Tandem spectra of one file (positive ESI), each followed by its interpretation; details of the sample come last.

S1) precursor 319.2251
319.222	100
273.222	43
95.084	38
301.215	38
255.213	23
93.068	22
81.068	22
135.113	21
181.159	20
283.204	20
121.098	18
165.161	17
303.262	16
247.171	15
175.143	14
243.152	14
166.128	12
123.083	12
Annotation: Formula candidates: C20H31O3+, score 0.81. Assuming C20H31O3+: fragments: 301.215 C20H29O2+, 283.204 C20H27O+, 273.222 C19H29O+, 181.159 C12H21O+, 95.084 C7H11+. Losses from the precursor: H2O to 301.215, 2 H2O to 283.204. It comes off at 318 s.

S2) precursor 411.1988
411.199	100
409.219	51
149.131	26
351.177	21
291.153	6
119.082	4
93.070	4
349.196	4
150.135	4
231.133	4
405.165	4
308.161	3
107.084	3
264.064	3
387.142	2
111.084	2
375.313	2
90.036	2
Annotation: Composition C19H32NaO8+; not identified further. A better scan would help confirm this. It comes off at 312 s.

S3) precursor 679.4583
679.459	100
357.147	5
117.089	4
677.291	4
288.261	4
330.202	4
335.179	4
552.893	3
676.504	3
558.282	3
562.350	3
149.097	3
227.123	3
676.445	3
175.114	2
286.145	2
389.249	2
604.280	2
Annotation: Best ion formula, uncertain: C33H68NaO12+. This ion alone may not settle the call. It comes off at 316 s.

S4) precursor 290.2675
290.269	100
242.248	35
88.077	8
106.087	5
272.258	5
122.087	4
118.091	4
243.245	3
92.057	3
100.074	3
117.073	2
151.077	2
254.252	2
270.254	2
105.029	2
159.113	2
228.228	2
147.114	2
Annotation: Composition C16H36NO3+; not identified further. A better scan would help confirm this. It comes off at 311 s.
Peak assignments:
- 106.087: C4H12NO2+
- 242.248: C15H32NO+
- 272.258: C16H34NO2+
- 290.269: C16H36NO3+ precursor
Structure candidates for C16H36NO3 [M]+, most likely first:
- dodecyl-hydroxy-bis(2-hydroxyethyl)azanium, CCCCCCCCCCCC[N+](O)(CCO)CCO 0.30
- other 0.70

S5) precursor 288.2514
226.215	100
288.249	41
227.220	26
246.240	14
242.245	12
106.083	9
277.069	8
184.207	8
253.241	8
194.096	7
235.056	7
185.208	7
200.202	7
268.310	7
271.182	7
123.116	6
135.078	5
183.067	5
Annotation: Best ion formula, uncertain: C16H34NO3+. A better scan would help confirm this. It comes off at 318 s.
Peak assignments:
- 123.116: C9H15+
- 226.215: C14H28NO+
- 288.249: C16H34NO3+ precursor

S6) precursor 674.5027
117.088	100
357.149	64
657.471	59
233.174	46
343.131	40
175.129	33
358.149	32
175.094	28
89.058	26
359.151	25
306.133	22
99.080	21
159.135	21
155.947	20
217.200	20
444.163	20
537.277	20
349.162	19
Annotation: Composition C33H72NO12+; not identified further. A better scan would help confirm this. It comes off at 316 s.

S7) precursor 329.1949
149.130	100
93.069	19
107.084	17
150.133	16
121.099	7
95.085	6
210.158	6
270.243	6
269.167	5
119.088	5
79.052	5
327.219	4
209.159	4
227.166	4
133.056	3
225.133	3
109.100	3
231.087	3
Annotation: Composition C17H29O6+; not identified further. A better scan would help confirm this. Some main peaks are unassigned, so the spectrum may be mixed. It comes off at 313 s.

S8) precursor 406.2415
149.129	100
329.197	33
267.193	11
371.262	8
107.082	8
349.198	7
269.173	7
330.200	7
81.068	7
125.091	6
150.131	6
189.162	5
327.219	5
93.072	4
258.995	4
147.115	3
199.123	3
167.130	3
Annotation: Composition C19H36NO8+; not identified further. A better scan would help confirm this. Some main peaks are unassigned, so the spectrum may be mixed. It comes off at 312 s.

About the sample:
Organism or sample type: Homo sapiens
MS platform: maXis
Preparation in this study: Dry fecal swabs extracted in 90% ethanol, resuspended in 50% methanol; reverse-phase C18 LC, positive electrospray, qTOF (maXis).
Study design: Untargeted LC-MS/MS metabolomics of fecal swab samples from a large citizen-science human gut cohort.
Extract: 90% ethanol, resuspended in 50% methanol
Clinical group: unhealthy (not otherwise specified)
Material: feces
Project: AmericanGut3K dataset
